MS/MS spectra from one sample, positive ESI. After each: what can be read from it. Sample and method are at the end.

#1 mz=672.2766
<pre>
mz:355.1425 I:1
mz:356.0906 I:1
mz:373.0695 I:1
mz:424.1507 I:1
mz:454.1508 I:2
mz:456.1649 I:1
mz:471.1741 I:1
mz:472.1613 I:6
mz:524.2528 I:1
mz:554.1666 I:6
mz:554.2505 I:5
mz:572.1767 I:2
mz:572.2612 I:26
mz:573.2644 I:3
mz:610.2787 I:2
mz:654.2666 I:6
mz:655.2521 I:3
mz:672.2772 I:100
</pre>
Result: Losses from the precursor: H2O to 654.2666. Elutes at 1.5 min.

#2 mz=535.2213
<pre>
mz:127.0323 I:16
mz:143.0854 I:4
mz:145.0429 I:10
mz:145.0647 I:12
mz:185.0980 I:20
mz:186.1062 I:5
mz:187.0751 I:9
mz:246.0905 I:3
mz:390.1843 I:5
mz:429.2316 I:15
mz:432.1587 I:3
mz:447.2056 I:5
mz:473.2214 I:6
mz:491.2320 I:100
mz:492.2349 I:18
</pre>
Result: Ranked ion formulas (unconfirmed): C25H35N4O7S+, score 0.08. Losses from the precursor: CO2 to 491.2320. Elutes at 1.5 min.

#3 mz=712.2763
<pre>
mz:126.0549 I:10 id:C6H8NO2+
mz:138.0549 I:100 id:C7H8NO2+
mz:139.0582 I:4
mz:168.0654 I:60 id:C8H10NO3+
mz:186.0758 I:8 id:C8H12NO4+
mz:204.0865 I:16 id:C8H14NO5+
mz:276.1072 I:3
mz:419.1656 I:11 id:C17H27N2O10+
</pre>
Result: Ion C28H46N3O18+, likely [M+H]+ of C28H45N3O18; structure open. Elutes at 1.0 min.

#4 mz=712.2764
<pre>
mz:126.0549 I:9 id:C6H8NO2+
mz:138.0549 I:100 id:C7H8NO2+
mz:139.0581 I:4
mz:168.0655 I:62 id:C8H10NO3+
mz:169.0688 I:3
mz:186.0759 I:9 id:C8H12NO4+
mz:204.0865 I:18 id:C8H14NO5+
mz:276.1075 I:4
mz:419.1658 I:11 id:C17H27N2O10+
</pre>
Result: Ion C28H46N3O18+, likely [M+H]+ of C28H45N3O18; structure open. Elutes at 1.1 min.

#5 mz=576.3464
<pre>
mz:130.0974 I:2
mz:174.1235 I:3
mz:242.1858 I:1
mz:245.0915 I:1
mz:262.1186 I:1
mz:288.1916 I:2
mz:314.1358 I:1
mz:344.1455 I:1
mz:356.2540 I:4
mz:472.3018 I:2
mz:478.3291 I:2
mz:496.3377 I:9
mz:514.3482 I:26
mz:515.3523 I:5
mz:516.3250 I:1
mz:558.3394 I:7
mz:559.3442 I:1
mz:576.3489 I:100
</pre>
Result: Small ions: 174.1235 C7H16N3O2+, 130.0974 C5H12N3O+. Elutes at 2.0 min.

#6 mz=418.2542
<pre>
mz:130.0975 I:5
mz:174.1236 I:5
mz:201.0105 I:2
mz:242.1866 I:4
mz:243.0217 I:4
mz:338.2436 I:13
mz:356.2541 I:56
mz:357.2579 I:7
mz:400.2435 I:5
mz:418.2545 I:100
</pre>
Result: Ranked ion formulas (unconfirmed): C19H36N3O7+, score 0.84. The first would be C19H35N3O7 as [M+H]+. Under C19H36N3O7+: fragments: 400.2435 C19H34N3O6+, 356.2541 C18H34N3O4+, 338.2436 C18H32N3O3+, 242.1866 C12H24N3O2+, 174.1236 C7H16N3O2+, 130.0975 C5H12N3O+. Elutes at 1.5 min.

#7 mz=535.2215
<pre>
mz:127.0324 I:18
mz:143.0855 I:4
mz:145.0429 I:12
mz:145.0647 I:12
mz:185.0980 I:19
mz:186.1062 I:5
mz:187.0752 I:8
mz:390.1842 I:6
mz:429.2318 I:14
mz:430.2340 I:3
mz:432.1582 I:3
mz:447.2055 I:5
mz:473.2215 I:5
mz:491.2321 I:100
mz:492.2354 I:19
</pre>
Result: Ranked ion formulas (unconfirmed): C25H35N4O7S+, score 0.13. Losses from the precursor: CO2 to 491.2321. Elutes at 1.4 min.

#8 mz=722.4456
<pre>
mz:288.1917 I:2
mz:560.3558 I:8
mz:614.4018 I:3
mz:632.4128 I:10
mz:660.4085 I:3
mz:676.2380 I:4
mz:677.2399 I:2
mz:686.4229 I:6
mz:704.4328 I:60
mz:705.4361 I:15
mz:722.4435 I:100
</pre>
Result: No annotation. Elutes at 2.0 min.

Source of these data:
Source: Streptomyces sp.
Mass spectrometer: Q Exactive
Study design: Culture extracts of about 100 Streptomyces strains grown on ISP-2 agar medium were profiled by untargeted LC-MS/MS to expand public MS/MS data on actinomycete natural products. The design is a survey of many strains, with no treatment comparison.
Preparation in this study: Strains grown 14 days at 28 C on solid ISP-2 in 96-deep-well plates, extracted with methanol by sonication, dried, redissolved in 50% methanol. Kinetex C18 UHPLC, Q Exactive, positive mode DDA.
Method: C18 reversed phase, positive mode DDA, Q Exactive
Material: culture extract
Extract: methanol
Time: 14 days
Medium: ISP-2 agar
Study: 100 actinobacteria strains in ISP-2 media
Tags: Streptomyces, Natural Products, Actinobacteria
